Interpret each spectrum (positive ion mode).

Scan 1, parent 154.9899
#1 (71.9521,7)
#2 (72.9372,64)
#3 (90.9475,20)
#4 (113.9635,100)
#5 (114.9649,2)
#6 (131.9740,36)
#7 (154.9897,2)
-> Reads as inorganic or metal-containing ion. (p = 0.80). Elutes at 4.4 min.

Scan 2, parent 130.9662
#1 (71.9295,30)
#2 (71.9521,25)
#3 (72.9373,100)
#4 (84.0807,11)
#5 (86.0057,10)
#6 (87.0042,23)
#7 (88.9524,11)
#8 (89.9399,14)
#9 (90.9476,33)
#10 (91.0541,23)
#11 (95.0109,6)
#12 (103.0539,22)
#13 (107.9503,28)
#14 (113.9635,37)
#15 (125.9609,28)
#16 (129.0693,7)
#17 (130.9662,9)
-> Reads as inorganic or metal-containing ion. (p = 0.80). Elutes at 4.0 min.

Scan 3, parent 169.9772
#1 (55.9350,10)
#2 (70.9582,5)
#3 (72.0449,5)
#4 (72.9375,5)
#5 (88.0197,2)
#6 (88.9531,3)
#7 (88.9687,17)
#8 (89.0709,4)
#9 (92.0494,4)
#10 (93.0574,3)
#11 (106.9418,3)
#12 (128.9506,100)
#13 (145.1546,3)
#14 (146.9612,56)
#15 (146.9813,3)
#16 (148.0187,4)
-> Reads as inorganic or metal-containing ion. (p = 0.80). Elutes at 3.8 min.

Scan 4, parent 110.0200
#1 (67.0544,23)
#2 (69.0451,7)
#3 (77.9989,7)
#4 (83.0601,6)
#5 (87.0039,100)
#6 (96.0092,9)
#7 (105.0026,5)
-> Probably not a sample metabolite as such: magnesium adduct ion, MgC2H4N3O+. A better scan would help confirm this. (p = 0.90). Elutes at 3.6 min.

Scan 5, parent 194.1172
#1 (58.0655,23) [C3H8N+]
#2 (71.9521,27)
#3 (107.0490,2)
#4 (111.9681,5)
#5 (112.9665,3)
#6 (112.9780,13)
#7 (129.9793,2)
#8 (130.9890,8)
#9 (135.0437,72) [C8H7O2+ (C3H9N lost)]
#10 (136.0471,3)
#11 (148.9764,2)
#12 (194.1171,100) [C11H16NO2+ (precursor)]
-> Ion C11H16NO2+, likely [M]+ of C11H16NO2; structure open. (p = 0.81). Elutes at 4.2 min.
Possible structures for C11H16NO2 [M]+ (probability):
(4-carboxyphenyl)methyl-trimethylazanium, C[N+](C)(C)Cc1ccc(C(=O)O)cc1, p=0.48
(3-carboxyphenyl)methyl-trimethylazanium, C[N+](C)(C)Cc1cccc(C(=O)O)c1, p=0.03
not listed, p=0.49

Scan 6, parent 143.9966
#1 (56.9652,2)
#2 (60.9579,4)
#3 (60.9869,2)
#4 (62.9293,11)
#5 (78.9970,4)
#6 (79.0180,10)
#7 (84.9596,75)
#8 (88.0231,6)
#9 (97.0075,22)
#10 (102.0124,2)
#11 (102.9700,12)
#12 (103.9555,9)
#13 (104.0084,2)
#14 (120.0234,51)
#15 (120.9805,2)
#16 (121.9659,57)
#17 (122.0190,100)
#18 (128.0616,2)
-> Reads as inorganic or metal-containing ion. A better scan would help confirm this. (p = 0.78). Elutes at 3.9 min.

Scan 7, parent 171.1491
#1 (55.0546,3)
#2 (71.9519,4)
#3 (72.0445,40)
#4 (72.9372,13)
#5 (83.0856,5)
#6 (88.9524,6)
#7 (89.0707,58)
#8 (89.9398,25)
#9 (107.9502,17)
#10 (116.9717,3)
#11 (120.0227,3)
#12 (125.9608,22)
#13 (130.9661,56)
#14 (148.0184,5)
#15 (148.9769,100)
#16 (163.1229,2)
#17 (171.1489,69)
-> Tentative composition C9H19N2O+. Much of the strong signal is not assigned to this ion. Elutes at 3.3 min.

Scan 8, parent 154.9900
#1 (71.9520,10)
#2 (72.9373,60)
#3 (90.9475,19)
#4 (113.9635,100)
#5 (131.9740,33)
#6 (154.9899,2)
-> Reads as inorganic or metal-containing ion. (p = 0.80). Elutes at 4.0 min.

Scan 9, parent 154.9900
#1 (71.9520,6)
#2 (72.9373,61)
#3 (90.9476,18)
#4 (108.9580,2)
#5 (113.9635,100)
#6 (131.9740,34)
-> Reads as inorganic or metal-containing ion. (p = 0.80). Elutes at 3.4 min.

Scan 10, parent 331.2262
#1 (73.9155,6)
#2 (81.0699,8) [C6H9+]
#3 (93.0703,7) [C7H9+]
#4 (107.0856,11) [C8H11+]
#5 (133.1001,7) [C10H13+]
#6 (159.1163,8) [C12H15+]
#7 (295.2036,27)
#8 (331.2258,100) [C21H31O3+ (precursor)]
-> The ion is C21H31O3+. Likely class: Steroids and steroid derivatives. (p = 0.99). Elutes at 3.9 min.
Possible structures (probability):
CC(=O)C1(O)CCC2C3CCC4CC(O)CCC4(C)C3C(=O)CC21C as [M+H-H2O]+, p=0.30
CC(=O)C1CCC2C3CC=C4CC(O)CC(=O)C4(C)C3CCC12C as [M+H]+, p=0.14
Bezisterim, C#CC1(O)CCC2C3C(O)C=C4CC(O)CCC4(C)C3CCC21C as [M+H]+, p=0.11
CC(=O)C1CCC2C3CCC4(O)CC=CCC4(C)C3C(=O)CC12C as [M+H]+, p=0.06
CC12CCC(O)CC1CCC1C2C(=O)CC2(C)C1CCC(=O)C2(C)O as [M+H-H2O]+, p=0.03
not listed, p=0.36

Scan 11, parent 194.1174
#1 (58.0655,18) [C3H8N+]
#2 (70.9421,1)
#3 (71.9521,25)
#4 (107.0489,3) [C7H7O+ (C4H9NO lost)]
#5 (111.9681,9)
#6 (112.9665,2)
#7 (112.9779,9)
#8 (129.9785,4)
#9 (130.9886,12)
#10 (135.0438,62) [C8H7O2+ (C3H9N lost)]
#11 (136.0475,3)
#12 (194.1172,100) [C11H16NO2+ (precursor)]
-> Ion C11H16NO2+, likely [M]+ of C11H16NO2; structure open. (p = 0.81). Elutes at 3.8 min.
Possible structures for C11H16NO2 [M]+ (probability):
(4-carboxyphenyl)methyl-trimethylazanium, C[N+](C)(C)Cc1ccc(C(=O)O)cc1, p=0.48
(3-carboxyphenyl)methyl-trimethylazanium, C[N+](C)(C)Cc1cccc(C(=O)O)c1, p=0.03
not listed, p=0.49

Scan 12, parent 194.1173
#1 (58.0655,20) [C3H8N+]
#2 (71.9520,15)
#3 (107.0487,2)
#4 (111.9680,5)
#5 (112.9666,2)
#6 (112.9784,6)
#7 (130.9886,4)
#8 (133.1004,1)
#9 (135.0438,63) [C8H7O2+ (C3H9N lost)]
#10 (136.0477,2)
#11 (194.1172,100) [C11H16NO2+ (precursor)]
-> Ion C11H16NO2+, likely [M]+ of C11H16NO2; structure open. (p = 0.81). Elutes at 3.4 min.
Possible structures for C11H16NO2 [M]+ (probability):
(4-carboxyphenyl)methyl-trimethylazanium, C[N+](C)(C)Cc1ccc(C(=O)O)cc1, p=0.48
(3-carboxyphenyl)methyl-trimethylazanium, C[N+](C)(C)Cc1cccc(C(=O)O)c1, p=0.03
not listed, p=0.49

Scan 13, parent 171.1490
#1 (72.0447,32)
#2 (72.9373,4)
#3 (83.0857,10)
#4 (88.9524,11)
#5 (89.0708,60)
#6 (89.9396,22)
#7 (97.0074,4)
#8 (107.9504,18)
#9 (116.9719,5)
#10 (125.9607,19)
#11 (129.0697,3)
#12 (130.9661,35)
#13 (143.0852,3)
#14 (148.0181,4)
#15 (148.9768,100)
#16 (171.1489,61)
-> Tentative composition C9H19N2O+. Much of the strong signal is not assigned to this ion. Elutes at 3.5 min.

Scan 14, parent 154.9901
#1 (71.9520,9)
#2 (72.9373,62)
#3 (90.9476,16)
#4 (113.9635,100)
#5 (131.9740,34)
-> Reads as inorganic or metal-containing ion. (p = 0.80). Elutes at 3.8 min.

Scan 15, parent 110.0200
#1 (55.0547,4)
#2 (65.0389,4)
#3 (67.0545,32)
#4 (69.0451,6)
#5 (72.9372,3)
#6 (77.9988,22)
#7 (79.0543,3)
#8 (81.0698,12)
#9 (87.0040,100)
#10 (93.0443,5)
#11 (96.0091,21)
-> Formula: undetermined. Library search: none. Elutes at 4.4 min.

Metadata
Species: Rattus norvegicus
Instrument: Q Exactive
Study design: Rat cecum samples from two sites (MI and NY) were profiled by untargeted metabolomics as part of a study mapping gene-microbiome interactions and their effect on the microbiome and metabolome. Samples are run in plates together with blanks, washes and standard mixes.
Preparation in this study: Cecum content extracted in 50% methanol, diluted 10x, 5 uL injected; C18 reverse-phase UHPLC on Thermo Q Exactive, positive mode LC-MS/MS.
Setting: site MI
Extract: 50% MeOH
Method: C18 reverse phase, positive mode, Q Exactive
Material: cecum
Data set: CMI - SEED - Cecum Metabolomics
